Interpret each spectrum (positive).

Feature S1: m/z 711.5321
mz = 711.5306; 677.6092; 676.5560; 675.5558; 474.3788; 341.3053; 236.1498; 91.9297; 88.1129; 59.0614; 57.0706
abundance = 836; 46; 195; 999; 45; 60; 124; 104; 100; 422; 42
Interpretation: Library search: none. Formula: undetermined. Losses from the precursor: HCl to 675.5558. Small ions: 88.1129 C5H14N+, 59.0614 C2H7N2+. RT = 13.7 min

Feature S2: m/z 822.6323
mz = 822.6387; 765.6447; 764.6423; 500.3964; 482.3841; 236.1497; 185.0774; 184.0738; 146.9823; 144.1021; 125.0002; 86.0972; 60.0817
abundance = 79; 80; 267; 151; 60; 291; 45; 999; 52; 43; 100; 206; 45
ion = C48H89NO7P+ precursor; -; -; -; -; -; -; -; -; C7H14NO2+; C2H6O4P+; C5H12N+; C3H10N+
Interpretation: Ion formula probably C48H89NO7P+. This scan alone may not settle the call. RT = 13.6 min

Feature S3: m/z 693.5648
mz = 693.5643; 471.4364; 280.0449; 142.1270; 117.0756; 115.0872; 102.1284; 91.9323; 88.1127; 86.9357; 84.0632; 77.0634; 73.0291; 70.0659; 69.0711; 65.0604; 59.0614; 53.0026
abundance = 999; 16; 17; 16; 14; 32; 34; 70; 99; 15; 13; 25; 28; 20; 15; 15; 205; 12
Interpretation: Composition C40H78NaO7+; not identified further. This ion alone may not settle the call. RT = 13.8 min

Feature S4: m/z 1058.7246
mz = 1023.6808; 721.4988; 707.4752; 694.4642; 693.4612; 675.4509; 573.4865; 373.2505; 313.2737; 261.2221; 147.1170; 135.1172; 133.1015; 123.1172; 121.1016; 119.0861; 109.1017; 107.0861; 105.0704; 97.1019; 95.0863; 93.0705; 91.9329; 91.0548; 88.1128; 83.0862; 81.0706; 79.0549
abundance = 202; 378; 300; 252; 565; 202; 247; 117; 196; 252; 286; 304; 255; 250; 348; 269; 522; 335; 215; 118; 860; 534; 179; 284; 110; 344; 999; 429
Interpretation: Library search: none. Formula: undetermined. Small ions: 135.1172 C10H15+, 133.1015 C10H13+, 123.1172 C9H15+, 121.1016 C9H13+, 119.0861 C9H11+, 109.1017 C8H13+, 107.0861 C8H11+, 105.0704 C8H9+, 97.1019 C7H13+, 95.0863 C7H11+, 93.0705 C7H9+, 91.0548 C7H7+, 88.1128 C5H14N+, 83.0862 C6H11+, 81.0706 C6H9+, 79.0549 C6H7+. RT = 13.9 min

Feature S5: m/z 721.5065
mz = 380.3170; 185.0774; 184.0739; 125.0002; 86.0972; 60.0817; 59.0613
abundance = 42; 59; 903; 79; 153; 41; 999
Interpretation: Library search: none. Formula: undetermined. Small ions: 86.0972 C5H12N+, 59.0613 C2H7N2+. RT = 13.6 min

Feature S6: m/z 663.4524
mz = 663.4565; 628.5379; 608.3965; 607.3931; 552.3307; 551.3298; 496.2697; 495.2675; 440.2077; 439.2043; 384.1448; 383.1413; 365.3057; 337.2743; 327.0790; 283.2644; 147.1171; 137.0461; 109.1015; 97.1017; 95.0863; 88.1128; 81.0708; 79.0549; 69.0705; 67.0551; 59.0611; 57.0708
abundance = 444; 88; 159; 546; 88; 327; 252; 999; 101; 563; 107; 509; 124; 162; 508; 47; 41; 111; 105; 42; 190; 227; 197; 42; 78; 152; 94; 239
ion = C42H64O4P+ precursor; -; -; C38H56O4P+ (C4H8 lost); -; C34H48O4P+ (C8H16 lost); -; C30H40O4P+ (C12H24 lost); -; C26H32O4P+; -; C22H24O4P+; -; -; C18H16O4P+; -; C11H15+; -; C8H13+; C7H13+; C7H11+; -; C6H9+; C6H7+; C5H9+; C5H7+; -; C4H9+
Interpretation: Tentatively Tris(2,4-di-tert-butylphenyl)phosphate, CC(C)(C)c1ccc(OP(=O)(Oc2ccc(C(C)(C)C)cc2C(C)(C)C)Oc2ccc(C(C)(C)C)cc2C(C)(C)C)c(C(C)(C)C)c1 or a related isomer (C42H63O4P, [M+H]+). Likely class: Organic phosphoric acids and derivatives. RT = 13.6 min.
Ranked candidates for C42H63O4P [M+H]+: Tris(2,4-di-tert-butylphenyl)phosphate, CC(C)(C)c1ccc(OP(=O)(Oc2ccc(C(C)(C)C)cc2C(C)(C)C)Oc2ccc(C(C)(C)C)cc2C(C)(C)C)c(C(C)(C)C)c1 (45%) | tris(2,6-ditert-butylphenyl) phosphate, CC(C)(C)c1cccc(C(C)(C)C)c1OP(=O)(Oc1c(C(C)(C)C)cccc1C(C)(C)C)Oc1c(C(C)(C)C)cccc1C(C)(C)C (6%) | tris(2,5-ditert-butylphenyl) phosphate, CC(C)(C)c1ccc(C(C)(C)C)c(OP(=O)(Oc2cc(C(C)(C)C)ccc2C(C)(C)C)Oc2cc(C(C)(C)C)ccc2C(C)(C)C)c1 (5%) | not listed (44%)

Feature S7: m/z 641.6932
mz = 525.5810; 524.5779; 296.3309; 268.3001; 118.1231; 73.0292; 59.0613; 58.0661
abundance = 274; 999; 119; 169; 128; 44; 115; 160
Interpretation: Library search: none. Formula: undetermined. Small ions: 118.1231 C6H16NO+, 59.0613 C2H7N2+, 58.0661 C3H8N+. RT = 13.9 min

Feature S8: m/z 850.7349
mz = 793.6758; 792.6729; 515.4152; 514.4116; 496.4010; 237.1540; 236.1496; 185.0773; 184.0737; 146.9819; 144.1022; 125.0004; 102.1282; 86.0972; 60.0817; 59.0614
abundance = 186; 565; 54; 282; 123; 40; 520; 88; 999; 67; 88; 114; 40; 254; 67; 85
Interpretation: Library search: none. Formula: undetermined. Small ions: 86.0972 C5H12N+, 60.0817 C3H10N+, 59.0614 C2H7N2+. RT = 13.7 min

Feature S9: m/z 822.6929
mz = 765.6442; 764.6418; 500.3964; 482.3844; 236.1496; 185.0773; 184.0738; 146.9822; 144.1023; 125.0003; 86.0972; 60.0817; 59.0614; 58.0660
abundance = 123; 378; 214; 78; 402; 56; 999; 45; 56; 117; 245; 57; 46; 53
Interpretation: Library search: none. Formula: undetermined. Small ions: 86.0972 C5H12N+, 60.0817 C3H10N+, 58.0660 C3H8N+. RT = 13.7 min

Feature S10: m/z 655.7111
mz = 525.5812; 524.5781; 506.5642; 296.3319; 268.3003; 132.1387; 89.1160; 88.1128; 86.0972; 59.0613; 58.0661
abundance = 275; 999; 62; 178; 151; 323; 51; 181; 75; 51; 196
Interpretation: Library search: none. Formula: undetermined. Small ions: 132.1387 C7H18NO+, 88.1128 C5H14N+, 86.0972 C5H12N+, 59.0613 C2H7N2+, 58.0661 C3H8N+. RT = 13.8 min

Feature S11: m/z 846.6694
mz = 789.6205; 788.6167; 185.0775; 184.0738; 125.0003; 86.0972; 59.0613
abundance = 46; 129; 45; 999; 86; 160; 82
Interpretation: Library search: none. Formula: undetermined. Small ions: 86.0972 C5H12N+, 59.0613 C2H7N2+. RT = 13.8 min

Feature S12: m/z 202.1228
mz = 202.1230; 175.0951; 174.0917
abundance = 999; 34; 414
ion = C13H16NO+ precursor; -; C11H12NO+ (C2H4 lost)
Interpretation: Tentatively 6-ethoxy-2,4-dimethylquinoline, CCOc1ccc2nc(C)cc(C)c2c1 (C13H15NO, [M+H]+). RT = 13.9 min.
Ranked candidates for C13H15NO [M+H]+: 6-ethoxy-2,4-dimethylquinoline, CCOc1ccc2nc(C)cc(C)c2c1 (66%) | not listed (34%)

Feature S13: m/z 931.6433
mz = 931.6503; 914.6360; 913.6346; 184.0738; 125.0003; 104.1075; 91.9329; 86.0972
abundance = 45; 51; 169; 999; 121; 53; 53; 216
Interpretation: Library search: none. Formula: undetermined. Losses from the precursor: H2O to 913.6346. Small ions: 104.1075 C5H14NO+, 86.0972 C5H12N+. RT = 13.8 min

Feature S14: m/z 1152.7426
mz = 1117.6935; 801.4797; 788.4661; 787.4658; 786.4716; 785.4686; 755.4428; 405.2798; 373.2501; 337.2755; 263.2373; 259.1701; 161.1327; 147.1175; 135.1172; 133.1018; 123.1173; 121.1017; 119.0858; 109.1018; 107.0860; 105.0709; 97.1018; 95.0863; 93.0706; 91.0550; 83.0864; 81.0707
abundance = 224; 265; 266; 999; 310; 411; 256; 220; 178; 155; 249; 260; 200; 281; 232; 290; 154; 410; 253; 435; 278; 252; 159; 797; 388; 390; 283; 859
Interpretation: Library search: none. Formula: undetermined. Small ions: 147.1175 C11H15+, 135.1172 C10H15+, 133.1018 C10H13+, 123.1173 C9H15+, 121.1017 C9H13+, 119.0858 C9H11+, 109.1018 C8H13+, 107.0860 C8H11+, 105.0709 C8H9+, 97.1018 C7H13+, 95.0863 C7H11+, 93.0706 C7H9+, 91.0550 C7H7+, 83.0864 C6H11+, 81.0707 C6H9+. RT = 13.7 min

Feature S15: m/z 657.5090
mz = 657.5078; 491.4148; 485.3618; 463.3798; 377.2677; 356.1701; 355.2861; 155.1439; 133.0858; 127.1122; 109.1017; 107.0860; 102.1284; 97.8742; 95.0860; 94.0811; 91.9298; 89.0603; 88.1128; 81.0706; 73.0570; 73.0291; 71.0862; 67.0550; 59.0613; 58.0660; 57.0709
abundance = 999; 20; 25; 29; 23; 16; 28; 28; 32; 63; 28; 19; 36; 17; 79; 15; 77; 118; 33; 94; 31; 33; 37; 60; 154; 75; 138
ion = C39H70NaO6+ precursor; C31H55O4+ (C8H15NaO2 lost); C29H50NaO4+ (C10H20O2 lost); -; C21H38NaO4+; -; -; C10H19O+; -; C8H15O+; C8H13+; C8H11+; -; -; C7H11+; -; -; -; -; C6H9+; -; C3H5O2+; C5H11+; C5H7+; -; -; C4H9+
Interpretation: Composition C39H70NaO6+; not identified further. Likely class: Glycerolipids. RT = 13.7 min

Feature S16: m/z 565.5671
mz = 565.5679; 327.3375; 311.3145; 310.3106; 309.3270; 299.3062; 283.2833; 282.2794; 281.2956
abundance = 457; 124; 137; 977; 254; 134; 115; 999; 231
ion = C36H73N2O2+ precursor; C20H43N2O+; -; C20H40NO+; C20H41N2+; C18H39N2O+; -; C18H36NO+; C18H37N2+
Interpretation: [M+H]+ of C36H72N2O2; probably N-[2-(hexadecanoylamino)ethyl]octadecanamide, CCCCCCCCCCCCCCCCCC(=O)NCCNC(=O)CCCCCCCCCCCCCCC or a near isomer. Likely class: Fatty Acyls. RT = 13.8 min.
Ranked candidates for C36H72N2O2 [M+H]+: N-[2-(hexadecanoylamino)ethyl]octadecanamide, CCCCCCCCCCCCCCCCCC(=O)NCCNC(=O)CCCCCCCCCCCCCCC (73%) | not listed (27%)

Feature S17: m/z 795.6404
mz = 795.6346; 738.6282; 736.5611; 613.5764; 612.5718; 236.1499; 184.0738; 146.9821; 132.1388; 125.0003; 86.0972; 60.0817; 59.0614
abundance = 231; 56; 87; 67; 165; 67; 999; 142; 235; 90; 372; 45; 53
ion = C44H89N2NaO6P+ precursor; -; C41H80NNaO6P+ (C3H9N lost); -; -; -; -; -; C7H18NO+; -; C5H12N+; C3H10N+; C2H7N2+
Interpretation: Ion formula probably C44H89N2NaO6P+. RT = 13.8 min

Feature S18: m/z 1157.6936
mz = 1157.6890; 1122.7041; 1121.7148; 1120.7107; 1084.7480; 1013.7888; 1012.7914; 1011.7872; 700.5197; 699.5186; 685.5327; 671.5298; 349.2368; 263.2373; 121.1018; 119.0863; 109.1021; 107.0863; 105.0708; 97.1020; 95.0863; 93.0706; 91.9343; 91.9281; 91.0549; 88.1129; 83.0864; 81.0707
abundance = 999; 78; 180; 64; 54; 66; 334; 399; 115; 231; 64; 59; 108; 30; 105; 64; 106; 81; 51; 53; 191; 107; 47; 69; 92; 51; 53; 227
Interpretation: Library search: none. Formula: undetermined. Small ions: 121.1018 C9H13+, 119.0863 C9H11+, 109.1021 C8H13+, 107.0863 C8H11+, 105.0708 C8H9+, 97.1020 C7H13+, 95.0863 C7H11+, 93.0706 C7H9+, 91.0549 C7H7+, 88.1129 C5H14N+, 83.0864 C6H11+, 81.0707 C6H9+. RT = 13.8 min

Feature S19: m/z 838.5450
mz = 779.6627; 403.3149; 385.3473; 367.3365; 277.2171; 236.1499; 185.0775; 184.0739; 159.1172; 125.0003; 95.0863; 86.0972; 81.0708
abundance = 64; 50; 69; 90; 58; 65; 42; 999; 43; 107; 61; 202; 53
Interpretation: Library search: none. Formula: undetermined. Small ions: 95.0863 C7H11+, 86.0972 C5H12N+, 81.0708 C6H9+. RT = 13.7 min

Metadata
Species: Homo sapiens
MS platform: Q-Exactive
Preparation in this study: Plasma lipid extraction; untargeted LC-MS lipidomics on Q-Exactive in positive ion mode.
Method: positive mode LC-MS, Q-Exactive
Clinical group: early-stage lung cancer
Material: plasma
Study: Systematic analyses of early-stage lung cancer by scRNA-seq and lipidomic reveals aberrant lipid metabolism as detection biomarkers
